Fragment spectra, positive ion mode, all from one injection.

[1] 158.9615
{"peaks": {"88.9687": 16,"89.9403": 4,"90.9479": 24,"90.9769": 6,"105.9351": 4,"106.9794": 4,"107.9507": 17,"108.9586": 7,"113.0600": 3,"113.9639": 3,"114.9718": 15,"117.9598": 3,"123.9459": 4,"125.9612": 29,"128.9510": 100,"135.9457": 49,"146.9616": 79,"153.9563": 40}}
Likely inorganic or metal-containing ion. Confidence 0.80. Retention 0.5 min.

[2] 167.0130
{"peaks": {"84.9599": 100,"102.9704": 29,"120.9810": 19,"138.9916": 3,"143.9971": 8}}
Likely inorganic or metal-containing ion. Confidence 0.80. Retention 0.5 min.

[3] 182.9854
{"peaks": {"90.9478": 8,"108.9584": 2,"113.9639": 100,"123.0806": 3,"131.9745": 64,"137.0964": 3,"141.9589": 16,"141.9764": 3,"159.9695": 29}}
Likely inorganic or metal-containing ion. A better scan would help confirm this. Confidence 0.78. Retention 0.6 min.

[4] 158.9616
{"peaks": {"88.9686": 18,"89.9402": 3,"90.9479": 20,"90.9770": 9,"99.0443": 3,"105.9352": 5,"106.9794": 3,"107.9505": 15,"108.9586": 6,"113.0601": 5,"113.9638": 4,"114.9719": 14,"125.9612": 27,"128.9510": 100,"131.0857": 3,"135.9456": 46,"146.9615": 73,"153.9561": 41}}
Likely inorganic or metal-containing ion. Confidence 0.80. Retention 0.7 min.

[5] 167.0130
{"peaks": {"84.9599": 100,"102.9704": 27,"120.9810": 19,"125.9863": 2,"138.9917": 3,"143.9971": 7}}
Likely inorganic or metal-containing ion. Confidence 0.80. Retention 0.7 min.

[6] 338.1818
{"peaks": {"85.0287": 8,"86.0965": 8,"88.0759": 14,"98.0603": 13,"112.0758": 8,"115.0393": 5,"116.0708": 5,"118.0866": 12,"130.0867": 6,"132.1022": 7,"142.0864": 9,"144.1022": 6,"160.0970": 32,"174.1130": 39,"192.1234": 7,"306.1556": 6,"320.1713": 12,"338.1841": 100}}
Losses from the precursor: H2O to 320.1713, CH4O to 306.1556, C6H10O4 to 192.1234. Formula candidates: C14H28NO8+ 0.87. Under C14H28NO8+: assigned ions: 320.1713 C14H26NO7+, 306.1556 C13H24NO7+, 192.1234 C8H18NO4+, 174.1130 C8H16NO3+, 160.0970 C7H14NO3+, 144.1022 C7H14NO2+, 142.0864 C7H12NO2+, 132.1022 C6H14NO2+, 130.0867 C6H12NO2+, 118.0866 C5H12NO2+, 116.0708 C5H10NO2+, 115.0393 C5H7O3+, 112.0758 C6H10NO+, 98.0603 C5H8NO+, 88.0759 C4H10NO+, 86.0965 C5H12N+, 85.0287 C4H5O2+. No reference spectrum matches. Retention 1.0 min.

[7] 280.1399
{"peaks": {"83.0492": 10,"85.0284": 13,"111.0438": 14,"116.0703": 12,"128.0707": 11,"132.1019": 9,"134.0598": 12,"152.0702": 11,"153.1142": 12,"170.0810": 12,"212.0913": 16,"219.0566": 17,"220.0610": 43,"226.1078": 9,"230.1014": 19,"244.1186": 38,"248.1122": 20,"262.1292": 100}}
C11H22NO7+; most likely C11H21NO7 as [M+H]+. No structure assigned. Confidence 0.85. Retention 1.0 min.
Fragment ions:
262.1292 C11H20NO6+ (loss of H2O)
248.1122 C10H18NO6+ (loss of CH4O)
244.1186 C11H18NO5+ (loss of 2 H2O)
226.1078 C11H16NO4+ (loss of 3 H2O)
212.0913 C10H14NO4+ (loss of CH8O3)
170.0810 C8H12NO3+ (loss of C3H10O4)
152.0702 C8H10NO2+ (loss of C3H12O5)
134.0598 C8H8NO+ (loss of C3H14O6)
132.1019 C6H14NO2+ (loss of C5H8O5)
128.0707 C6H10NO2+ (loss of C5H12O5)
116.0703 C5H10NO2+ (loss of C6H12O5)
111.0438 C6H7O2+ (loss of C5H15NO5)
85.0284 C4H5O2+ (loss of C7H17NO5)
83.0492 C5H7O+ (loss of C6H15NO6)

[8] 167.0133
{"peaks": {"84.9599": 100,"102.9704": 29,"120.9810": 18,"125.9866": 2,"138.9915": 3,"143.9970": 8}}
Likely inorganic or metal-containing ion. Confidence 0.80. Retention 1.0 min.

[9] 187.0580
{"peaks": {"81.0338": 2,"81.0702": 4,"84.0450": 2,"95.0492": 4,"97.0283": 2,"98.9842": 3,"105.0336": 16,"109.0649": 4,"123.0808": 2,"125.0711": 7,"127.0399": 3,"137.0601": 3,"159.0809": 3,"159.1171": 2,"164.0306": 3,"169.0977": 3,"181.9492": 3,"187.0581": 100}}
Ion formula probably C6H12NaO5+. A better scan would help confirm this. Retention 1.0 min.

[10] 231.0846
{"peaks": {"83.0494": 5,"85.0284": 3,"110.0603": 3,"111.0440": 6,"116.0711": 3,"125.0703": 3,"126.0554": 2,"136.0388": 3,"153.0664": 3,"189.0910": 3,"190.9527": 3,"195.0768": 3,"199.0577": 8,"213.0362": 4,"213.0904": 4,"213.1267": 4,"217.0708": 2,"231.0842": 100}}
Ion formula C8H16NaO6+; adduct and structure open. A better scan would help confirm this. Retention 1.0 min.

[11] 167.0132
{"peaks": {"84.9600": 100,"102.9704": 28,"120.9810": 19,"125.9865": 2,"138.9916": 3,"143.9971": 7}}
Likely inorganic or metal-containing ion. Confidence 0.80. Retention 1.1 min.

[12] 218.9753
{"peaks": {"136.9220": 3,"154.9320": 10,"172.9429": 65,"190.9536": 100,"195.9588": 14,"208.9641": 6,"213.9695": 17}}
Likely inorganic or metal-containing ion. Confidence 0.80. Retention 1.1 min.

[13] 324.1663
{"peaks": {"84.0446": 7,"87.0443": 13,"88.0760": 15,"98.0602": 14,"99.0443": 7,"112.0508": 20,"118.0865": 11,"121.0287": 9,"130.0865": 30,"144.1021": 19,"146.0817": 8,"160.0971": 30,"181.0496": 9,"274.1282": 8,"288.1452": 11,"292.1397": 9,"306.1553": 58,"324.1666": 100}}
C13H26NO8+; most likely C13H25NO8 as [M+H]+. No structure assigned. A better scan would help confirm this. Confidence 0.86. Retention 1.2 min.
Fragment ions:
324.1666 C13H26NO8+ (precursor)
306.1553 C13H24NO7+ (loss of H2O)
292.1397 C12H22NO7+ (loss of CH4O)
288.1452 C13H22NO6+ (loss of 2 H2O)
274.1282 C12H20NO6+ (loss of CH6O2)
160.0971 C7H14NO3+ (loss of C6H12O5)
146.0817 C6H12NO3+ (loss of C7H14O5)
144.1021 C7H14NO2+ (loss of C6H12O6)
130.0865 C6H12NO2+ (loss of C7H14O6)
121.0287 C7H5O2+
118.0865 C5H12NO2+
99.0443 C5H7O2+
98.0602 C5H8NO+
88.0760 C4H10NO+
87.0443 C4H7O2+
84.0446 C4H6NO+

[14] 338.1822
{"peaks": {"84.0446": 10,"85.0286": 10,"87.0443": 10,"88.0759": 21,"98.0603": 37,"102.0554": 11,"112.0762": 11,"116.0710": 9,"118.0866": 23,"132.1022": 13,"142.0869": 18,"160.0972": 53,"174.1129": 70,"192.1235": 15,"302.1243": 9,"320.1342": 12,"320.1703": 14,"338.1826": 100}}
C14H28NO8+; most likely C14H27NO8 as [M+H]+. No structure assigned. Confidence 0.90. Retention 1.2 min.
Fragment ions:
338.1826 C14H28NO8+ (precursor)
320.1703 C14H26NO7+ (loss of H2O)
192.1235 C8H18NO4+ (loss of C6H10O4)
174.1129 C8H16NO3+ (loss of C6H12O5)
160.0972 C7H14NO3+ (loss of C7H14O5)
142.0869 C7H12NO2+ (loss of C7H16O6)
132.1022 C6H14NO2+
118.0866 C5H12NO2+
116.0710 C5H10NO2+
112.0762 C6H10NO+
102.0554 C4H8NO2+
98.0603 C5H8NO+
88.0759 C4H10NO+
87.0443 C4H7O2+
85.0286 C4H5O2+
84.0446 C4H6NO+

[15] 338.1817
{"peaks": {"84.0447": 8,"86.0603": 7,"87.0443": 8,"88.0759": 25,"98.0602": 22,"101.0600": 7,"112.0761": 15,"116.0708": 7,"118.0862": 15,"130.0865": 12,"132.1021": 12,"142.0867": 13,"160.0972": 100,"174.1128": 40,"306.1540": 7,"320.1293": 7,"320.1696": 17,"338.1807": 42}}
C14H28NO8+; most likely C14H27NO8 as [M+H]+. No structure assigned. Confidence 0.90. Retention 1.3 min.
Fragment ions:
338.1807 C14H28NO8+ (precursor)
174.1128 C8H16NO3+ (loss of C6H12O5)
160.0972 C7H14NO3+ (loss of C7H14O5)
142.0867 C7H12NO2+ (loss of C7H16O6)
132.1021 C6H14NO2+
130.0865 C6H12NO2+
118.0862 C5H12NO2+
116.0708 C5H10NO2+
112.0761 C6H10NO+
101.0600 C5H9O2+
98.0602 C5H8NO+
88.0759 C4H10NO+
87.0443 C4H7O2+
86.0603 C4H8NO+
84.0447 C4H6NO+

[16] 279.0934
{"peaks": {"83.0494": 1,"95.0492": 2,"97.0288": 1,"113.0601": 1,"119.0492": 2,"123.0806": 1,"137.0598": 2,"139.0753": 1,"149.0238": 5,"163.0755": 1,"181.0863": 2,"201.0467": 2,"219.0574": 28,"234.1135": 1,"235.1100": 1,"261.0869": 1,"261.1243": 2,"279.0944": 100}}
Ion formula probably C18H16OP+. A better scan would help confirm this. Retention 1.4 min.

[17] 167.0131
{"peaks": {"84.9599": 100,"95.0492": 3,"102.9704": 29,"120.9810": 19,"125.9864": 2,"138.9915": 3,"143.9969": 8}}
Likely inorganic or metal-containing ion. Confidence 0.80. Retention 1.4 min.

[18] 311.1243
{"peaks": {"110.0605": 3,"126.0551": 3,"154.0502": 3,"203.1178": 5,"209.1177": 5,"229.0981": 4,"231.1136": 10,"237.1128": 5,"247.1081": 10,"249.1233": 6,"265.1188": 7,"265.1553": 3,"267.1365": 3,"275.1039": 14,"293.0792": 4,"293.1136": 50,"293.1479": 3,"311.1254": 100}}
C14H19N2O6+; most likely C14H18N2O6 as [M+H]+. No structure assigned. Confidence 0.87. Retention 1.5 min.
Fragment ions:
311.1254 C14H19N2O6+ (precursor)
293.1136 C14H17N2O5+ (loss of H2O)
275.1039 C14H15N2O4+ (loss of 2 H2O)
265.1188 C13H17N2O4+ (loss of CH2O2)
249.1233 C13H17N2O3+ (loss of CH2O3)
247.1081 C13H15N2O3+ (loss of CH2O2 + H2O)
237.1128 C13H17O4+ (loss of CH2N2O2)
231.1136 C13H15N2O2+ (loss of CH4O4)
229.0981 C13H13N2O2+ (loss of CH6O4)
209.1177 C12H17O3+ (loss of C2H2N2O3)
203.1178 C12H15N2O+ (loss of C2H4O5)
154.0502 C7H8NO3+ (loss of C7H11NO3)
126.0551 C6H8NO2+ (loss of C8H11NO4)
110.0605 C6H8NO+
Possible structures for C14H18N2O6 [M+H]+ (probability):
14% O=C(O)CCCNC1=CC(=O)C(NCCCC(=O)O)=CC1=O
6% O=C(O)CCCCNC=CC1=CC(C(=O)O)=NC(C(=O)O)C1 (in silico)
80% something else

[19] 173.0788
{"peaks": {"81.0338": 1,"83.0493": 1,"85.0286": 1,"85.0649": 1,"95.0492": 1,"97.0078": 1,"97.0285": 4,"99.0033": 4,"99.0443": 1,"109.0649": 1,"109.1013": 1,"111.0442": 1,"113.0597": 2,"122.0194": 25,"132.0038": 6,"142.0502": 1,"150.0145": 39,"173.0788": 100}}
Ion formula probably C6H14NaO4+. Retention 1.5 min.

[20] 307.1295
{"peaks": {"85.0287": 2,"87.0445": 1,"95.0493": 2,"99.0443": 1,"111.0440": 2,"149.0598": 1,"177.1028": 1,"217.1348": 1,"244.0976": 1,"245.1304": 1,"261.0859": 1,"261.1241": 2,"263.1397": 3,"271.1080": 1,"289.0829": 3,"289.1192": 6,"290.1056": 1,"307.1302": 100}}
C15H19N2O5+; most likely C15H18N2O5 as [M+H]+. No structure assigned. Confidence 0.72. Retention 1.5 min.
Fragment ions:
307.1302 C15H19N2O5+ (precursor)
289.1192 C15H17N2O4+ (loss of H2O)
271.1080 C15H15N2O3+ (loss of 2 H2O)
263.1397 C14H19N2O3+ (loss of CO2)
261.1241 C14H17N2O3+ (loss of CH2O2)
244.0976 C14H14NO3+ (loss of CH5NO2)
177.1028 C10H13N2O+ (loss of C5H6O4)
149.0598 C9H9O2+ (loss of C6H10N2O3)
111.0440 C6H7O2+ (loss of C9H12N2O3)
99.0443 C5H7O2+
95.0493 C6H7O+
87.0445 C4H7O2+
85.0287 C4H5O2+

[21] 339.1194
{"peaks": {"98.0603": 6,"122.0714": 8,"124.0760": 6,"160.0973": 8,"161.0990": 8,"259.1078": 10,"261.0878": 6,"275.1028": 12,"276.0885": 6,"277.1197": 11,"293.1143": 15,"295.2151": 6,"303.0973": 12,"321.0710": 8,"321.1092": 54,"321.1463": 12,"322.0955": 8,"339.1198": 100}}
Ion formula C15H19N2O7+; adduct and structure open. A better scan would help confirm this. Confidence 0.93. Retention 1.5 min.
Fragment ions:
339.1198 C15H19N2O7+ (precursor)
321.1092 C15H17N2O6+ (loss of H2O)
303.0973 C15H15N2O5+ (loss of 2 H2O)
293.1143 C14H17N2O5+ (loss of CH2O2)
275.1028 C14H15N2O4+ (loss of CH2O2 + H2O)
261.0878 C13H13N2O4+ (loss of C2H6O3)
259.1078 C14H15N2O3+ (loss of CH4O4)
160.0973 C7H14NO3+ (loss of C8H5NO4)
124.0760 C7H10NO+
98.0603 C5H8NO+

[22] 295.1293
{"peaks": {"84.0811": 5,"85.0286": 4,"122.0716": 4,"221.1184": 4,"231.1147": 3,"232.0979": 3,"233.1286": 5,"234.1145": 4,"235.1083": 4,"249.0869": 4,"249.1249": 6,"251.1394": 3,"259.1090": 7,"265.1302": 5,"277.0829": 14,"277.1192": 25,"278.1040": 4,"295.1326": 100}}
Losses from the precursor: NH3 to 278.1040, H2O to 277.1192, 2 H2O to 259.1090, CH2O2 to 249.1249. By mass alone: 122.0716 C6H8N3+, 85.0286 C4H5O2+, 84.0811 C5H10N+. No confident formula. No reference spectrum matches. Retention 1.6 min.

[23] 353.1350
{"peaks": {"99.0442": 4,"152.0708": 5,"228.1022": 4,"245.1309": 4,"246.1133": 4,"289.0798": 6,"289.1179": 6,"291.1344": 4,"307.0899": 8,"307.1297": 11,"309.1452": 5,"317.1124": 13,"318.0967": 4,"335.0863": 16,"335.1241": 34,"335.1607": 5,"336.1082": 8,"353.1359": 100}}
Ion formula probably C16H21N2O7+. Confidence 0.75. Retention 1.6 min.
Fragment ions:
353.1359 C16H21N2O7+ (precursor)
336.1082 C16H18NO7+ (loss of NH3)
335.1241 C16H19N2O6+ (loss of H2O)
318.0967 C16H16NO6+ (loss of H2O + NH3)
309.1452 C15H21N2O5+ (loss of CO2)
307.1297 C15H19N2O5+ (loss of CH2O2)
291.1344 C15H19N2O4+ (loss of CH2O3)
289.1179 C15H17N2O4+ (loss of CH2O2 + H2O)
246.1133 C14H16NO3+ (loss of C2H5NO4)
228.1022 C14H14NO2+ (loss of C2H7NO5)
152.0708 C8H10NO2+
99.0442 C5H7O2+

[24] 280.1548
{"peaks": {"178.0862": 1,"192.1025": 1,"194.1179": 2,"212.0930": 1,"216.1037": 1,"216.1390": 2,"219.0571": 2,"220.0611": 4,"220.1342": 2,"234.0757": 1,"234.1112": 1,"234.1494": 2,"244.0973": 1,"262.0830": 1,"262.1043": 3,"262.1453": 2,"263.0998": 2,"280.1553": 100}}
Ion formula probably C15H22NO4+. Confidence 0.76. Retention 1.7 min.
Fragment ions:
280.1553 C15H22NO4+ (precursor)
234.1494 C14H20NO2+ (loss of CH2O2)
220.1342 C13H18NO2+ (loss of C2H4O2)
216.1390 C14H18NO+ (loss of CH2O2 + H2O)
212.0930 C10H14NO4+ (loss of C5H8)
194.1179 C11H16NO2+ (loss of C4H6O2)
192.1025 C11H14NO2+ (loss of C4H8O2)
178.0862 C10H12NO2+ (loss of C5H10O2)

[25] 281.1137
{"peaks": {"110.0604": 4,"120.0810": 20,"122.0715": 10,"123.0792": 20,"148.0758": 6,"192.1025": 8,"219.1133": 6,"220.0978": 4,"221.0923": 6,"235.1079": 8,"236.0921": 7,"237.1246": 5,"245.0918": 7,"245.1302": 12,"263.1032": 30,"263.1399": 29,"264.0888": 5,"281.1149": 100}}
C13H17N2O5+; most likely C13H16N2O5 as [M+H]+. No structure assigned. A better scan would help confirm this. Confidence 0.85. Retention 1.7 min.
Fragment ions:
281.1149 C13H17N2O5+ (precursor)
263.1032 C13H15N2O4+ (loss of H2O)
245.0918 C13H13N2O3+ (loss of 2 H2O)
236.0921 C12H14NO4+ (loss of CH3NO)
235.1079 C12H15N2O3+ (loss of CH2O2)
221.0923 C11H13N2O3+ (loss of C2H4O2)
220.0978 C12H14NO3+ (loss of CH3NO2)
219.1133 C12H15N2O2+ (loss of CH2O3)
192.1025 C11H14NO2+ (loss of C2H3NO3)
148.0758 C9H10NO+ (loss of C4H7NO4)
120.0810 C8H10N+ (loss of C5H7NO5)
110.0604 C6H8NO+ (loss of C7H9NO4)
Possible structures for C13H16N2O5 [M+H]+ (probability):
21% NCCCC(NC(=O)c1ccccc1C(=O)O)C(=O)O
3% NC(CCCNC(=O)c1ccccc1C(=O)O)C(=O)O (in silico)
76% something else

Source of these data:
Source given for the study: environmental samples
Mass spectrometer: Q Exactive
This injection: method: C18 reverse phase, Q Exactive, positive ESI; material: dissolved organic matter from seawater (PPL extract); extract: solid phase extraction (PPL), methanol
Project: Lab ETNP 2017 and 2018
Accession: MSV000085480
